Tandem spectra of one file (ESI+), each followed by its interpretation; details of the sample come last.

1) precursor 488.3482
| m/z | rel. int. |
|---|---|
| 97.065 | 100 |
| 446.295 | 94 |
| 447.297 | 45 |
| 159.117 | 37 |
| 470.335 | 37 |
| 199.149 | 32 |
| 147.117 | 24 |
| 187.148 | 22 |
By mass alone: 159.117 C12H15+, 147.117 C11H15+, 97.065 C6H9O+. It comes off at 333 s.

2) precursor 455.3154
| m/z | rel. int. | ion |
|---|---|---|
| 413.267 | 100 | C24H38NaO4+ loss of C3H6 |
| 414.271 | 83 |  |
| 455.316 | 17 | C27H44NaO4+ precursor |
| 81.071 | 6 | C6H9+ |
| 109.102 | 5 | C8H13+ |
| 145.102 | 5 |  |
| 149.096 | 5 | C10H13O+ |
| 107.086 | 5 | C8H11+ |
| 119.086 | 5 | C9H11+ |
| 163.149 | 5 | C12H19+ |
| 175.149 | 5 | C13H19+ |
| 359.001 | 5 |  |
| 437.300 | 4 |  |
| 361.445 | 4 |  |
| 189.164 | 4 |  |
| 409.816 | 4 |  |
| 388.270 | 3 |  |
Tentative composition C27H44NaO4+. This scan alone may not settle the call. Confidence 0.77. It comes off at 327 s.
Possible structures for C27H44O4 [M+Na]+ (probability): 19% Calcitetrol, C=C1C(=CC=C2CCCC3(C)C2CCC3C(C)CCC(O)C(C)(C)O)CC(O)CC1O; 81% none of these

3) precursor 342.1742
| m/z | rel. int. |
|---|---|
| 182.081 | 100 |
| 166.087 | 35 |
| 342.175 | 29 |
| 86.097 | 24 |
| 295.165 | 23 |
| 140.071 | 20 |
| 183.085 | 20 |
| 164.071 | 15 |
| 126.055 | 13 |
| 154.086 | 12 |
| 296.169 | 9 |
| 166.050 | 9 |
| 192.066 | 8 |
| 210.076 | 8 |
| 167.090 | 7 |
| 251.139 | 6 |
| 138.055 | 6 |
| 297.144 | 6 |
By mass alone: 154.086 C8H12NO2+, 140.071 C7H10NO2+, 126.055 C6H8NO2+, 86.097 C5H12N+. Formula candidates: C17H28NO4S+ (80% of fragment height). It comes off at 214 s.

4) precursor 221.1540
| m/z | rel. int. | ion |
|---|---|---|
| 161.133 | 100 | C12H17+ loss of C2H4O2 |
| 221.154 | 63 | C14H21O2+ precursor |
| 107.086 | 52 | C8H11+ loss of C6H10O2 |
| 90.977 | 35 |  |
| 203.143 | 35 | C14H19O+ loss of H2O |
| 105.070 | 27 | C8H9+ loss of C6H12O2 |
| 119.086 | 27 | C9H11+ loss of C5H10O2 |
| 93.070 | 26 | C7H9+ loss of C7H12O2 |
| 185.132 | 26 | C14H17+ loss of 2 H2O |
| 205.121 | 22 |  |
| 95.086 | 13 | C7H11+ loss of C7H10O2 |
| 81.070 | 12 | C6H9+ loss of C8H12O2 |
| 165.092 | 12 | C10H13O2+ loss of C4H8 |
| 116.003 | 10 |  |
| 178.123 | 10 |  |
| 159.117 | 10 | C12H15+ loss of C2H6O2 |
| 143.085 | 10 | C11H11+ loss of C3H10O2 |
| 161.096 | 9 | C11H13O+ loss of C3H8O |
C14H21O2+; most likely C14H20O2 as [M+H]+. No structure assigned. Confidence 0.82. It comes off at 299 s.

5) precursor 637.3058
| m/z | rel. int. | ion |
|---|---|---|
| 337.024 | 100 | C11H15O8P2+ |
| 57.070 | 68 | C4H9+ |
| 581.245 | 60 | C29H43O8P2+ loss of C4H8 |
| 147.117 | 54 | C11H15+ |
| 393.086 | 49 | C15H23O8P2+ |
| 525.180 | 46 | C25H35O8P2+ loss of C8H16 |
| 83.049 | 40 | C5H7O+ |
| 469.121 | 13 |  |
| 59.050 | 7 | C3H7O+ |
| 561.626 | 7 |  |
| 250.173 | 7 |  |
| 382.380 | 6 |  |
| 404.834 | 6 |  |
| 83.024 | 6 |  |
| 88.035 | 6 |  |
Tentatively CC(C)(C)c1ccc(OP2(=O)OCC3(CO2)COP(=O)(Oc2ccc(C(C)(C)C)cc2C(C)(C)C)OC3)c(C(C)(C)C)c1 (C33H50O8P2, [M+H]+). Confidence 0.64. It comes off at 485 s.
Possible structures for C33H50O8P2 [M+H]+ (probability): 64% CC(C)(C)c1ccc(OP2(=O)OCC3(CO2)COP(=O)(Oc2ccc(C(C)(C)C)cc2C(C)(C)C)OC3)c(C(C)(C)C)c1; 36% none of these

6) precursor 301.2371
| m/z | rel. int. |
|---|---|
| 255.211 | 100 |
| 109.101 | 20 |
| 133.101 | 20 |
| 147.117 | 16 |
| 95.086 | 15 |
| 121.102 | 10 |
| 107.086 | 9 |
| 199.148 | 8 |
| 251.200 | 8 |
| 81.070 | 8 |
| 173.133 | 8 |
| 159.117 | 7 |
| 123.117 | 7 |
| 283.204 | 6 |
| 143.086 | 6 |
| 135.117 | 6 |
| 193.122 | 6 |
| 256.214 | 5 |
C17H33O4+; most likely C17H32O4 as [M+H]+. No structure assigned. It comes off at 332 s.

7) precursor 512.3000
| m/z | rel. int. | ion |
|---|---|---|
| 124.043 | 100 | C3H10NO2S+ |
| 335.237 | 23 | C24H31O+ loss of C3H15NO5S |
| 206.085 | 10 | C8H16NO3S+ |
| 122.027 | 9 | C3H8NO2S+ |
| 419.203 | 7 |  |
| 109.102 | 7 | C8H13+ |
| 85.872 | 5 |  |
| 184.903 | 5 |  |
| 160.847 | 5 |  |
| 81.070 | 4 | C6H9+ |
C27H46NO6S+; most likely C27H45NO6S as [M+H]+. No structure assigned. Likely class: Steroids and steroid derivatives. Confidence 0.81. It comes off at 242 s.
Possible structures for C27H45NO6S [M+H]+ (probability): 18% CC(CCC(=O)NCCS(C)(=O)=O)C1CCC2C3C(=O)CC4CC(O)CCC4(C)C3CC(O)C12C (in silico); 82% none of these

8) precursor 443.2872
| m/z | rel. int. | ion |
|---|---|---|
| 443.287 | 100 | C24H40N2NaO4+ precursor |
| 95.086 | 14 | C7H11+ |
| 81.070 | 11 | C6H9+ |
| 109.101 | 7 | C8H13+ |
| 119.086 | 4 | C9H11+ |
| 107.085 | 4 | C8H11+ |
| 121.102 | 4 | C9H13+ |
| 145.102 | 4 | C11H13+ |
| 149.096 | 3 | C10H13O+ |
| 91.054 | 3 | C7H7+ |
| 83.086 | 3 | C6H11+ |
| 147.117 | 3 | C11H15+ |
| 88.039 | 3 | C3H6NO2+ |
| 111.043 | 3 | C6H7O2+ |
| 199.148 | 3 | C15H19+ |
| 93.070 | 3 | C7H9+ |
| 105.070 | 3 | C8H9+ |
| 133.101 | 3 | C10H13+ |
C24H40N2NaO4+; most likely C24H40N2O4 as [M+Na]+. No structure assigned. This ion alone may not settle the call. Confidence 0.70. It comes off at 313 s.

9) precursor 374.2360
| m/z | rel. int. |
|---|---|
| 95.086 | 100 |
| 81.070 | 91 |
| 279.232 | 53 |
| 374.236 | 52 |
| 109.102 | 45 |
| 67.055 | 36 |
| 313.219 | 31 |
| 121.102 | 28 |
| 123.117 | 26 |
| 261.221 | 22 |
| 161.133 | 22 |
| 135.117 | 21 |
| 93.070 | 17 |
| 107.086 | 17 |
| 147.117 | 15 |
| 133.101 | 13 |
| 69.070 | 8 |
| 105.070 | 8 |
Formula candidates: C19H36NO4S+ (100% of fragment height). The first would be C19H35NO4S as [M+H]+. Assuming C19H36NO4S+: fragment formulas: 313.219 C18H33O2S+, 279.232 C18H31O2+, 261.221 C18H29O+, 161.133 C12H17+, 147.117 C11H15+, 135.117 C10H15+, 133.101 C10H13+, 123.117 C9H15+, 121.102 C9H13+, 109.102 C8H13+, 107.086 C8H11+, 105.070 C8H9+, 95.086 C7H11+, 93.070 C7H9+, 81.070 C6H9+, 69.070 C5H9+, 67.055 C5H7+. It comes off at 237 s.

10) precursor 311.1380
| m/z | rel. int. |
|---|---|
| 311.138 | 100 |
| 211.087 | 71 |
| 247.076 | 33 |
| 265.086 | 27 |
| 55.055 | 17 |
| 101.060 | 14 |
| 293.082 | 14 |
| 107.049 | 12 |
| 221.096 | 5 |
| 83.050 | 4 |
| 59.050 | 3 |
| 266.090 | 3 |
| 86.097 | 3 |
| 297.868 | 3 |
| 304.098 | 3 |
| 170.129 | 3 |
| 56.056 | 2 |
Formula candidates: C18H19N2O3+ (77% of fragment height). The first would be C18H18N2O3 as [M+H]+. Assuming C18H19N2O3+: fragments: 265.086 C17H13O3+, 247.076 C17H11O2+, 221.096 C16H13O+, 211.087 C13H11N2O+, 107.049 C7H7O+, 101.060 C5H9O2+, 86.097 C5H12N+, 83.050 C5H7O+, 59.050 C3H7O+, 55.055 C4H7+. It comes off at 190 s.

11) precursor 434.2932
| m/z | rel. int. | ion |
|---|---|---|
| 179.037 | 100 | C6H11O4S+ |
| 196.064 | 61 | C6H14NO4S+ |
| 120.011 | 49 | C3H6NO2S+ |
| 358.242 | 37 | C19H36NO3S+ loss of C3H8O2 |
| 122.027 | 37 | C3H8NO2S+ |
| 326.270 | 29 | C19H36NO3+ loss of C3H8O2S |
| 132.048 | 17 | C5H10NOS+ |
| 160.043 | 15 | C6H10NO2S+ |
| 89.006 | 15 | C3H5OS+ |
| 178.053 | 11 | C6H12NO3S+ |
| 107.016 | 11 | C3H7O2S+ |
| 133.032 | 9 | C5H9O2S+ |
| 95.086 | 9 | C7H11+ |
| 313.273 | 9 | C19H37O3+ loss of C3H7NO2S |
| 81.070 | 8 | C6H9+ |
| 71.086 | 5 | C5H11+ |
| 256.264 | 5 | C16H34NO+ loss of C6H10O4S |
| 150.059 | 4 | C5H12NO2S+ |
Tentatively CCCCCCCCCCCCCCCC(=O)NC(CSCC(O)CO)C(=O)O or a related isomer (C22H43NO5S, [M+H]+). Likely class: Carboxylic acids and derivatives. Confidence 0.51. It comes off at 405 s.
Possible structures for C22H43NO5S [M+H]+ (probability): 51% CCCCCCCCCCCCCCCC(=O)NC(CSCC(O)CO)C(=O)O; 9% CCCCCCCCCCCCCCCC(=O)NC(CSC(CO)CO)C(=O)O; 40% none of these

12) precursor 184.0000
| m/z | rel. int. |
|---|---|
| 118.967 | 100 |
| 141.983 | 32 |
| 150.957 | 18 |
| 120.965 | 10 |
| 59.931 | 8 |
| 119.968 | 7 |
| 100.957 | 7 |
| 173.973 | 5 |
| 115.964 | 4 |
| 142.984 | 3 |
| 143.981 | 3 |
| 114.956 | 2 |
Likely inorganic or metal-containing ion. Confidence 0.80. It comes off at 713 s.

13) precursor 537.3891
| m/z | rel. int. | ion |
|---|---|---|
| 84.081 | 100 | C5H10N+ |
| 130.086 | 24 | C6H12NO2+ |
| 129.102 | 14 | C6H13N2O+ |
| 537.390 | 14 | C30H53N2O6+ precursor |
| 147.114 | 10 |  |
| 272.013 | 7 |  |
| 189.188 | 6 |  |
[M+H]+ of C30H52N2O6; probably Lys-CA, CC(CCC(=O)NC(CCCCN)C(=O)O)C1CCC2C3C(O)CC4CC(O)CCC4(C)C3CC(O)C12C or a near isomer. Likely class: Steroids and steroid derivatives. Confidence 0.71. It comes off at 216 s.

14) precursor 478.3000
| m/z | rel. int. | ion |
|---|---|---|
| 75.027 | 100 | C3H7S+ |
| 478.300 | 39 | C27H44NO4S+ precursor |
| 92.053 | 30 | C3H10NS+ |
| 209.132 | 25 | C16H17+ |
| 351.236 | 21 | C21H35O2S+ loss of C6H9NO2 |
| 323.236 | 11 | C23H31O+ loss of C4H13NO3S |
| 333.221 | 9 | C24H29O+ loss of C3H15NO3S |
| 171.116 | 8 | C13H15+ |
| 290.024 | 7 |  |
| 199.148 | 7 | C15H19+ |
| 107.086 | 7 | C8H11+ |
| 159.118 | 7 | C12H15+ |
| 133.843 | 7 |  |
| 157.101 | 6 | C12H13+ |
| 53.016 | 5 |  |
C27H44NO4S+; most likely C27H43NO4S as [M+H]+. No structure assigned. Likely class: Steroids and steroid derivatives. Confidence 0.84. It comes off at 278 s.
Possible structures for C27H43NO4S [M+H]+ (probability): 14% CSCCNC(=O)CCC(C)C1CCC2C3C(=O)CC4CC(O)CCC4(C)C3CC(=O)C12C (in silico); 86% none of these

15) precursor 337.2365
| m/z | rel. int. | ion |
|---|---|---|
| 123.044 | 100 | C7H7O2+ |
| 305.211 | 52 | C19H29O3+ loss of CH4O |
| 64.978 | 10 |  |
| 306.212 | 7 |  |
| 283.739 | 5 |  |
| 114.151 | 4 |  |
Tentative composition C20H33O4+. Confidence 0.59. It comes off at 394 s.

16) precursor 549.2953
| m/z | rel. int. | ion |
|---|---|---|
| 146.081 | 100 | C6H12NO3+ |
| 116.071 | 68 | C5H10NO2+ |
| 263.139 | 56 | C14H19N2O3+ |
| 259.166 | 44 | C12H23N2O4+ |
| 120.081 | 24 | C8H10N+ |
| 100.076 | 24 | C5H10NO+ |
| 86.097 | 22 | C5H12N+ |
| 287.160 | 21 | C13H23N2O5+ |
| 70.065 | 8 | C4H8N+ |
| 377.716 | 7 |  |
| 84.081 | 7 | C5H10N+ |
| 442.797 | 6 |  |
| 260.166 | 6 |  |
| 56.050 | 5 | C3H6N+ |
| 178.206 | 5 |  |
| 63.074 | 4 |  |
C27H41N4O8+; most likely C27H40N4O8 as [M+H]+. No structure assigned. Confidence 0.71. It comes off at 191 s.

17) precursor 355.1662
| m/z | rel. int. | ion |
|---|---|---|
| 355.167 | 100 | C20H23N2O4+ precursor |
| 84.081 | 21 | C5H10N+ |
| 281.093 | 17 | C16H13N2O3+ loss of C4H10O |
| 197.092 | 8 | C9H13N2O3+ loss of C11H10O |
| 237.103 | 6 | C15H13N2O+ loss of C5H10O3 |
| 255.114 | 5 | C15H15N2O2+ loss of C5H8O2 |
| 55.055 | 5 | C4H7+ |
| 97.040 | 5 | C4H5N2O+ |
| 218.974 | 5 |  |
| 70.065 | 5 | C4H8N+ |
| 173.011 | 4 |  |
| 104.997 | 4 |  |
| 92.066 | 4 |  |
Tentative composition C20H23N2O4+. This scan alone may not settle the call. Confidence 0.73. It comes off at 185 s.
Possible structures for C20H22N2O4 [M+H]+ (probability): 18% CN(CCCCC(=O)O)c1ccc(C=Cc2ccc([N+](=O)[O-])cc2)cc1; 4% CCCc1ccc(-c2cc3cn(C4CCC(CO)O4)c(=O)nc3o2)cc1; 78% none of these

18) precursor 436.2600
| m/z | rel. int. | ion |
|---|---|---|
| 436.260 | 100 | C26H34N3O3+ precursor |
| 287.198 | 91 | C17H25N3O+• |
| 164.081 | 8 |  |
| 221.785 | 8 |  |
| 90.977 | 8 |  |
| 163.072 | 7 |  |
| 247.239 | 7 |  |
| 393.993 | 7 |  |
| 62.937 | 6 |  |
| 56.025 | 5 |  |
Tentative composition C26H34N3O3+. Confidence 0.62. It comes off at 468 s.

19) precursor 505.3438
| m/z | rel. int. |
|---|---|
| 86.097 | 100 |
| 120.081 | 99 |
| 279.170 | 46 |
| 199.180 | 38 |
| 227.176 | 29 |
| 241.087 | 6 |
By mass alone: 120.081 C8H10N+, 86.097 C5H12N+. Formula candidates: C32H45N2O3+ (100% of fragment height). It comes off at 228 s.

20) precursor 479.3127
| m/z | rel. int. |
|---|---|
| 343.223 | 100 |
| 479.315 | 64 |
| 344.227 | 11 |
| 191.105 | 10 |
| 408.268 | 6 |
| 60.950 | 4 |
Tentative composition C29H44NaO4+. This ion alone may not settle the call. It comes off at 389 s.

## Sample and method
Source: Rattus norvegicus
Instrument: Q Exactive
Preparation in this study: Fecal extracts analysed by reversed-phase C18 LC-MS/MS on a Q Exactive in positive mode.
Sample: material: feces; treatment: control diet
Title: ONR Primary - Rat - fecal
Accession: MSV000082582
